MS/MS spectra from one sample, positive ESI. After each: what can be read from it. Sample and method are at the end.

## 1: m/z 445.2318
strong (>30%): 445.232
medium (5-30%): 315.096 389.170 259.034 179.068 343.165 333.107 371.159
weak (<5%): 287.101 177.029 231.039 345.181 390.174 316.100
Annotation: Tentatively dibutyl 2-dibutoxyphosphorylbutanedioate, CCCCOC(=O)CC(C(=O)OCCCC)P(=O)(OCCCC)OCCCC (C20H39O7P, [M+Na]+). Likely class: Organic phosphonic acids and derivatives. Eluted at 299 s.
Candidates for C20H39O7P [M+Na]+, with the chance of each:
  dibutyl 2-dibutoxyphosphorylbutanedioate, CCCCOC(=O)CC(C(=O)OCCCC)P(=O)(OCCCC)OCCCC 0.54
  CC(C)COC(=O)CC(C(=O)OCC(C)C)P(=O)(OCC(C)C)OCC(C)C (in silico) 0.06
  not listed 0.40
Peaks:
  445.232: C20H39NaO7P+ (precursor)
  389.170: C16H31NaO7P+ (C4H8 lost)
  371.159: C16H29NaO6P+ (C4H10O lost)
  343.165: C15H29NaO5P+ (C5H10O2 lost)
  333.107: C12H23NaO7P+ (C8H16 lost)
  315.096: C12H21NaO6P+ (C8H18O lost)
  287.101: C11H21NaO5P+ (C9H18O2 lost)
  259.034: C8H13NaO6P+ (C12H26O lost)
  231.039: C7H13NaO5P+
  179.068: C8H12NaO3+
  177.029: C4H11NaO4P+

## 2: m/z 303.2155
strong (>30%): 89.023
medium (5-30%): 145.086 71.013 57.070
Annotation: Tentatively dibutyl 2-butoxybutanedioate, CCCCOC(=O)CC(OCCCC)C(=O)OCCCC (C16H30O5, [M+H]+). Eluted at 299 s.
Candidates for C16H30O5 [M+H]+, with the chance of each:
  dibutyl 2-butoxybutanedioate, CCCCOC(=O)CC(OCCCC)C(=O)OCCCC 0.60
  bis(2-methylpropyl) 2-(2-methylpropoxy)butanedioate, CC(C)COC(=O)CC(OCC(C)C)C(=O)OCC(C)C 0.09
  not listed 0.31
Peaks:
  145.086: C7H13O3+ (C9H18O2 lost)
  89.023: C3H5O3+
  71.013: C3H3O2+
  57.070: C4H9+

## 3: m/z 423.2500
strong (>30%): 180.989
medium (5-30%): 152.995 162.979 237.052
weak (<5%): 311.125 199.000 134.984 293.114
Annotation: Tentatively dibutyl 2-dibutoxyphosphorylbutanedioate, CCCCOC(=O)CC(C(=O)OCCCC)P(=O)(OCCCC)OCCCC (C20H39O7P, [M+H]+). Likely class: Organic phosphonic acids and derivatives. Eluted at 300 s.
Candidates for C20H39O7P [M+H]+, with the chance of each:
  dibutyl 2-dibutoxyphosphorylbutanedioate, CCCCOC(=O)CC(C(=O)OCCCC)P(=O)(OCCCC)OCCCC 0.63
  not listed 0.37
Peaks:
  237.052: C8H14O6P+ (C12H26O lost)
  180.989: C4H6O6P+
  162.979: C4H4O5P+
  152.995: C3H6O5P+

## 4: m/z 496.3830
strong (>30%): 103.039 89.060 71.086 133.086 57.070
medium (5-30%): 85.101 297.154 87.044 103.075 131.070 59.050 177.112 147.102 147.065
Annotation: [M+NH4]+ of C25H50O8; a weak lead is CCCCCCCCCCCCCOCCOCCOCCOCCOCCOCC(=O)O or something close to it. Likely class: Carboxylic acids and derivatives. Eluted at 301 s.
Candidates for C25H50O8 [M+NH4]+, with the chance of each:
  CCCCCCCCCCCCCOCCOCCOCCOCCOCCOCC(=O)O 0.60
  not listed 0.40
Peaks:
  297.154: C12H25O8+ (C13H29N lost)
  177.112: C8H17O4+
  147.102: C7H15O3+
  147.065: C6H11O4+
  133.086: C6H13O3+
  131.070: C6H11O3+
  103.075: C5H11O2+
  103.039: C4H7O3+
  89.060: C4H9O2+
  87.044: C4H7O2+
  85.101: C6H13+
  71.086: C5H11+
  59.050: C3H7O+
  57.070: C4H9+

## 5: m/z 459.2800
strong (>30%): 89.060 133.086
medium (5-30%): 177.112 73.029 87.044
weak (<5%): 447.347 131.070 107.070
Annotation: Tentatively decaethylene glycol, OCCOCCOCCOCCOCCOCCOCCOCCOCCOCCO (C20H42O11, [M+H]+). Likely class: Organooxygen compounds. Eluted at 301 s.
Candidates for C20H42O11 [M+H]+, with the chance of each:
  decaethylene glycol, OCCOCCOCCOCCOCCOCCOCCOCCOCCOCCO 0.67
  not listed 0.33
Peaks:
  177.112: C8H17O4+
  133.086: C6H13O3+
  89.060: C4H9O2+
  87.044: C4H7O2+
  73.029: C3H5O2+

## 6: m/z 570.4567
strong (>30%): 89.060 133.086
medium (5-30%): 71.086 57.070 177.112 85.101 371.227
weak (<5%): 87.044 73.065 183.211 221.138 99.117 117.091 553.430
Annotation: [M+NH4]+ of C29H60O9; a weak lead is CCCCCCCCCCCCCOCCOCCOCCOCCOCCOCCOCCOCCO or something close to it. Likely class: Organooxygen compounds. Eluted at 301 s.
Candidates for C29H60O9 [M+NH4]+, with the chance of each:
  CCCCCCCCCCCCCOCCOCCOCCOCCOCCOCCOCCOCCO 0.41
  CC(C)CCCCCCCCCCOCCOCCOCCOCCOCCOCCOCCOCCO 0.10
  not listed 0.49
Peaks:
  371.227: C16H35O9+ (C13H29N lost)
  177.112: C8H17O4+
  133.086: C6H13O3+
  89.060: C4H9O2+
  87.044: C4H7O2+
  85.101: C6H13+
  73.065: C4H9O+
  71.086: C5H11+
  57.070: C4H9+

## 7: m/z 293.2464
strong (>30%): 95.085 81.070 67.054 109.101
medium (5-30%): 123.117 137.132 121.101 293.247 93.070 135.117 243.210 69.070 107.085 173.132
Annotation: A weak lead: FA 18:3 methyl ester, C19H32O2, [M+H]+. Eluted at 302 s.
Peaks:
  293.247: C19H33O2+ (precursor)
  243.210: C18H27+ (CH6O2 lost)
  137.132: C10H17+ (C9H16O2 lost)
  135.117: C10H15+ (C9H18O2 lost)
  123.117: C9H15+ (C10H18O2 lost)
  121.101: C9H13+ (C10H20O2 lost)
  109.101: C8H13+ (C11H20O2 lost)
  107.085: C8H11+ (C11H22O2 lost)
  95.085: C7H11+ (C12H22O2 lost)
  93.070: C7H9+
  81.070: C6H9+
  69.070: C5H9+
  67.054: C5H7+

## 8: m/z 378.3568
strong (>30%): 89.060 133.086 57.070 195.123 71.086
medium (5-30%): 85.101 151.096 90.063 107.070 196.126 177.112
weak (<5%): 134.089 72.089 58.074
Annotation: [M+NH4]+ of C21H44O4; a weak lead is 2-[2-(2-pentadecoxyethoxy)ethoxy]ethanol, CCCCCCCCCCCCCCCOCCOCCOCCO or something close to it. Likely class: Organooxygen compounds. Eluted at 303 s.
Candidates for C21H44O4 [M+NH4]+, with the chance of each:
  2-[2-(2-pentadecoxyethoxy)ethoxy]ethanol, CCCCCCCCCCCCCCCOCCOCCOCCO 0.52
  not listed 0.48
Peaks:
  151.096: C6H15O4+
  107.070: C4H11O3+
  85.101: C6H13+
  71.086: C5H11+
  57.070: C4H9+

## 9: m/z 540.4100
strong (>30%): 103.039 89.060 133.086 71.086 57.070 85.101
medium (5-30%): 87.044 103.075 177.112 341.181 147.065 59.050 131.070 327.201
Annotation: [M+NH4]+ of C27H54O9; a weak lead is CCCCCCCCCCCCCOCCOCCOCCOCCOCCOCCOCC(=O)O or something close to it. Likely class: Carboxylic acids and derivatives. Eluted at 304 s.
Candidates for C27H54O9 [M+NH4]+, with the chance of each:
  CCCCCCCCCCCCCOCCOCCOCCOCCOCCOCCOCC(=O)O 0.68
  not listed 0.32
Peaks:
  341.181: C14H29O9+ (C13H29N lost)
  327.201: C14H31O8+
  177.112: C8H17O4+
  147.065: C6H11O4+
  133.086: C6H13O3+
  131.070: C6H11O3+
  103.075: C5H11O2+
  103.039: C4H7O3+
  89.060: C4H9O2+
  87.044: C4H7O2+
  85.101: C6H13+
  71.086: C5H11+
  59.050: C3H7O+
  57.070: C4H9+

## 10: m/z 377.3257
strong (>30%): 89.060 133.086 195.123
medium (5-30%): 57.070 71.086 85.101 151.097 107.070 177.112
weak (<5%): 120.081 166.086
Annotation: [M+H]+ of C21H44O5; a weak lead is 2-[2-[2-(2-tridecoxyethoxy)ethoxy]ethoxy]ethanol, CCCCCCCCCCCCCOCCOCCOCCOCCO or something close to it. Likely class: Organooxygen compounds. Eluted at 309 s.
Candidates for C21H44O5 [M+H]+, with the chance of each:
  2-[2-[2-(2-tridecoxyethoxy)ethoxy]ethoxy]ethanol, CCCCCCCCCCCCCOCCOCCOCCOCCO 0.58
  not listed 0.42
Peaks:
  195.123: C8H19O5+ (C13H26 lost)
  151.097: C6H15O4+
  107.070: C4H11O3+
  85.101: C6H13+
  71.086: C5H11+
  57.070: C4H9+

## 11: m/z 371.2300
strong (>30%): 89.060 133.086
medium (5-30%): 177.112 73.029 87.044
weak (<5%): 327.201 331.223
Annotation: Likely Octaethylene glycol, OCCOCCOCCOCCOCCOCCOCCOCCO or a close isomer (C16H34O9, [M+H]+). Eluted at 309 s.
Candidates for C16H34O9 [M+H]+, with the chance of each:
  Octaethylene glycol, OCCOCCOCCOCCOCCOCCOCCOCCO 0.46
  not listed 0.54
Peaks:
  327.201: C14H31O8+ (C2H4O lost)
  177.112: C8H17O4+ (C8H18O5 lost)
  133.086: C6H13O3+
  89.060: C4H9O2+
  87.044: C4H7O2+
  73.029: C3H5O2+

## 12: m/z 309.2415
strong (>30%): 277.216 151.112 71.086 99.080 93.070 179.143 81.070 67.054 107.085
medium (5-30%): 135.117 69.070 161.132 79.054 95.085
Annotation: Probably FA 18:3;O methyl ester, C19H32O3, as [M+H]+. Eluted at 310 s.
Peaks:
  277.216: C18H29O2+ (CH4O lost)
  179.143: C12H19O+ (C7H14O2 lost)
  161.132: C12H17+ (C7H16O3 lost)
  151.112: C10H15O+ (C9H18O2 lost)
  135.117: C10H15+ (C9H18O3 lost)
  107.085: C8H11+
  99.080: C6H11O+
  95.085: C7H11+
  93.070: C7H9+
  81.070: C6H9+
  79.054: C6H7+
  71.086: C5H11+
  69.070: C5H9+
  67.054: C5H7+

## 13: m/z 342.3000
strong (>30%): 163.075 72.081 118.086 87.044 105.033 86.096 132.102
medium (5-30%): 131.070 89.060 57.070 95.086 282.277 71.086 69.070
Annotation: The ion is C20H40NO3+. Likely class: Carboxylic acids and derivatives. Eluted at 310 s.
Peaks:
  132.102: C6H14NO2+
  131.070: C6H11O3+
  118.086: C5H12NO2+
  105.033: C7H5O+
  95.086: C7H11+
  87.044: C4H7O2+
  86.096: C5H12N+
  72.081: C4H10N+
  71.086: C5H11+
  69.070: C5H9+
  57.070: C4H9+

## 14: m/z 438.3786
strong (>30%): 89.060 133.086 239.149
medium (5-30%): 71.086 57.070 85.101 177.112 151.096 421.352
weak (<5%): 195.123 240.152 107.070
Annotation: Likely formula C23H48O6 ([M+NH4]+, ion C23H52NO6+). Likely class: Organooxygen compounds. Eluted at 310 s.
Candidates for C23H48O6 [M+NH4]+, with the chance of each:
  2-[2-[2-[2-(2-tridecoxyethoxy)ethoxy]ethoxy]ethoxy]ethanol, CCCCCCCCCCCCCOCCOCCOCCOCCOCCO 0.13
  CCCCCCCCCCCC(C)OCCOCCOCCOCCOCCO (in silico) 0.08
  CCCCCCCC(CCCCC)OCCOCCOCCOCCOCCO 0.03
  not listed 0.76
Peaks:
  421.352: C23H49O6+ (NH3 lost)
  239.149: C10H23O6+ (C13H29N lost)
  195.123: C8H19O5+
  151.096: C6H15O4+
  85.101: C6H13+
  71.086: C5H11+
  57.070: C4H9+

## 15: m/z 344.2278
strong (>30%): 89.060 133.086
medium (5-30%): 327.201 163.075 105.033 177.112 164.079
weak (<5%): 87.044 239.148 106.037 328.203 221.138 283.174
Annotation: Tentatively heptaethylene glycol, OCCOCCOCCOCCOCCOCCOCCO (C14H30O8, [M+NH4]+). Likely class: Organooxygen compounds. Eluted at 311 s.
Candidates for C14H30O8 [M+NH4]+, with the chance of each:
  heptaethylene glycol, OCCOCCOCCOCCOCCOCCOCCO 0.60
  not listed 0.40
Peaks:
  327.201: C14H31O8+ (NH3 lost)
  239.148: C10H23O6+ (C4H11NO2 lost)
  177.112: C8H17O4+ (C6H17NO4 lost)
  163.075: C10H11O2+ (C4H23NO6 lost)
  133.086: C6H13O3+
  105.033: C7H5O+
  89.060: C4H9O2+
  87.044: C4H7O2+

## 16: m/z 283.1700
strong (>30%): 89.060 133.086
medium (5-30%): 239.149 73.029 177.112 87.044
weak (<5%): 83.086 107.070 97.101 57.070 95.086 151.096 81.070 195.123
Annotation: Small ions: 133.086 C6H13O3+, 89.060 C4H9O2+, 87.044 C4H7O2+, 73.029 C3H5O2+. No formula scored well. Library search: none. Eluted at 312 s.

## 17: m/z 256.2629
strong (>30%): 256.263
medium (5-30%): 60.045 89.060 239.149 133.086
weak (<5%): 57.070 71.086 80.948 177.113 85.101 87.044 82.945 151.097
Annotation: The ion is C16H34NO+. This scan alone may not settle the call. Eluted at 312 s.

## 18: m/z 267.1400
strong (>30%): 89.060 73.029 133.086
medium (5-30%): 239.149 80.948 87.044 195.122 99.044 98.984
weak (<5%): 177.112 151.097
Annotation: Small ions: 99.044 C5H7O2+, 89.060 C4H9O2+, 87.044 C4H7O2+, 73.029 C3H5O2+. No formula scored well. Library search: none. Eluted at 313 s.

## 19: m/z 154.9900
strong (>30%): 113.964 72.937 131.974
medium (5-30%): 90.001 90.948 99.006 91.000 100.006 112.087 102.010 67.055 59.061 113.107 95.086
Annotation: Likely iron adduct ion: FeC4H7N2O+. Eluted at 314 s.

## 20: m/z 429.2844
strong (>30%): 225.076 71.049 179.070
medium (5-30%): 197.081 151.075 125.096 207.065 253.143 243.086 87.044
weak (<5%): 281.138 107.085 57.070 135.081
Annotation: Likely formula C23H40O7 ([M+H]+, ion C23H41O7+). Eluted at 314 s.
Peaks:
  253.143: C14H21O4+ (C9H20O3 lost)
  243.086: C11H15O6+ (C12H26O lost)
  225.076: C11H13O5+
  207.065: C11H11O4+
  197.081: C10H13O4+
  179.070: C10H11O3+
  151.075: C9H11O2+
  125.096: C8H13O+
  107.085: C8H11+
  87.044: C4H7O2+
  71.049: C4H7O+

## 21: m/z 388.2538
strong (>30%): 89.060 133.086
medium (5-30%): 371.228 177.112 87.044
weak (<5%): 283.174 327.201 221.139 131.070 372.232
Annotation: [M+NH4]+ of C16H34O9, probably Octaethylene glycol, OCCOCCOCCOCCOCCOCCOCCOCCO. Likely class: Organooxygen compounds. Eluted at 315 s.
Candidates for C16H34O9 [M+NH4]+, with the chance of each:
  Octaethylene glycol, OCCOCCOCCOCCOCCOCCOCCOCCO 0.90
  not listed 0.10
Peaks:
  371.228: C16H35O9+ (NH3 lost)
  177.112: C8H17O4+ (piece *CCOCCOCCOCCO)
  133.086: C6H13O3+ (piece *CCOCCOCCO)
  89.060: C4H9O2+ (piece *CCOCCO)
  87.044: C4H7O2+

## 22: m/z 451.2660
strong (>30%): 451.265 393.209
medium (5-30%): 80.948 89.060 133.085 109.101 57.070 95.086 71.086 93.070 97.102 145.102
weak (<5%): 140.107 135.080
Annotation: Likely formula C23H40O7 ([M+Na]+, ion C23H40NaO7+). This ion alone may not settle the call. Eluted at 315 s.
Peaks:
  451.265: C23H40NaO7+ (precursor)
  145.102: C11H13+
  135.080: C9H11O+
  133.085: C6H13O3+
  109.101: C8H13+
  97.102: C7H13+
  95.086: C7H11+
  93.070: C7H9+
  89.060: C4H9O2+
  71.086: C5H11+
  57.070: C4H9+

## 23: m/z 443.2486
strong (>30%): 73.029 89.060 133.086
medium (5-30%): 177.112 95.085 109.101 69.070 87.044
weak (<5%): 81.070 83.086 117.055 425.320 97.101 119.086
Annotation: Likely formula C19H38O11 ([M+H]+, ion C19H39O11+). Eluted at 317 s.
Candidates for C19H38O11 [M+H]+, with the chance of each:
  O=COCCOCCOCCOCCOCCOCCOCCOCCOCCO (in silico) 0.17
  O=C(O)CCOCCOCCOCCOCCOCCOCCOCCOCCO 0.05
  not listed 0.78
Peaks:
  177.112: C8H17O4+
  133.086: C6H13O3+
  109.101: C8H13+
  95.085: C7H11+
  89.060: C4H9O2+
  87.044: C4H7O2+
  81.070: C6H9+
  73.029: C3H5O2+
  69.070: C5H9+

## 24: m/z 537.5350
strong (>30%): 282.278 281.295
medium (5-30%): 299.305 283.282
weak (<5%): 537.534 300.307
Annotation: [M+H]+ of C34H68N2O2; a weak lead is N-[2-(hexadecanoylamino)ethyl]hexadecanamide, CCCCCCCCCCCCCCCC(=O)NCCNC(=O)CCCCCCCCCCCCCCC or something close to it. Likely class: Fatty Acyls. Eluted at 318 s.
Candidates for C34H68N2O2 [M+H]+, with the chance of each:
  N-[2-(hexadecanoylamino)ethyl]hexadecanamide, CCCCCCCCCCCCCCCC(=O)NCCNC(=O)CCCCCCCCCCCCCCC 0.68
  not listed 0.32
Peaks:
  537.534: C34H69N2O2+ (precursor)
  299.305: C18H39N2O+
  282.278: C18H36NO+
  281.295: C18H37N2+

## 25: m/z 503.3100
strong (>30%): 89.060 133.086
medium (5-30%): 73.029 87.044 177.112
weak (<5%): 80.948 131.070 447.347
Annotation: Small ions: 133.086 C6H13O3+, 89.060 C4H9O2+, 87.044 C4H7O2+, 73.029 C3H5O2+. Candidate ion formulas, none certain: C28H43N2O6+ (score 0.18, explains 87%). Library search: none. Eluted at 319 s.

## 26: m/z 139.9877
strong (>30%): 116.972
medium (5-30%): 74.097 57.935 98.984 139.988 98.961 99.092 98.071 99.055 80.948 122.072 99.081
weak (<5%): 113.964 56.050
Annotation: Likely nickel adduct ion: NiC4H6N2+. Eluted at 321 s.

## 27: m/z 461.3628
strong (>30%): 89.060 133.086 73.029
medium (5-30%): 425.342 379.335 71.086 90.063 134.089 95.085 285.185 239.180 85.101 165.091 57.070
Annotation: The ion is C29H49O4+. This scan alone may not settle the call. Eluted at 321 s.
Peaks:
  425.342: C29H45O2+ (2 H2O lost)
  379.335: C28H43+ (CH6O4 lost)
  239.180: C18H23+
  165.091: C10H13O2+
  95.085: C7H11+
  85.101: C6H13+
  73.029: C3H5O2+
  71.086: C5H11+
  57.070: C4H9+

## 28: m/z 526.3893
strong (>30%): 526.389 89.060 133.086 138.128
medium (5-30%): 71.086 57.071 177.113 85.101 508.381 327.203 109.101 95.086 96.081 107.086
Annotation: Ion formula probably C33H52NO4+. This ion alone may not settle the call. Eluted at 321 s.
Peaks:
  526.389: C33H52NO4+ (precursor)
  138.128: C9H16N+
  109.101: C8H13+
  107.086: C8H11+
  96.081: C6H10N+
  95.086: C7H11+
  85.101: C6H13+
  71.086: C5H11+
  57.071: C4H9+

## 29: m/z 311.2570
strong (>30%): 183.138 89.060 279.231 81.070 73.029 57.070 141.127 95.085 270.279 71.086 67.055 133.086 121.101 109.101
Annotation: Likely formula C19H34O3 ([M+H]+, ion C19H35O3+). Eluted at 322 s.
Peaks:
  279.231: C18H31O2+ (CH4O lost)
  183.138: C11H19O2+ (C8H16O lost)
  141.127: C9H17O+ (C10H18O2 lost)
  121.101: C9H13+ (C10H22O3 lost)
  109.101: C8H13+
  95.085: C7H11+
  81.070: C6H9+
  73.029: C3H5O2+
  71.086: C5H11+
  67.055: C5H7+
  57.070: C4H9+

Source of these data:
Source given for the study: environmental samples
Instrument: Q Exactive
Preparation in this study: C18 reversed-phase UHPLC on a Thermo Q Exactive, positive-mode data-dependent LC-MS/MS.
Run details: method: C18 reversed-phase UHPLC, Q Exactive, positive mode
Study: EMP 500 Metabolomics
Accession: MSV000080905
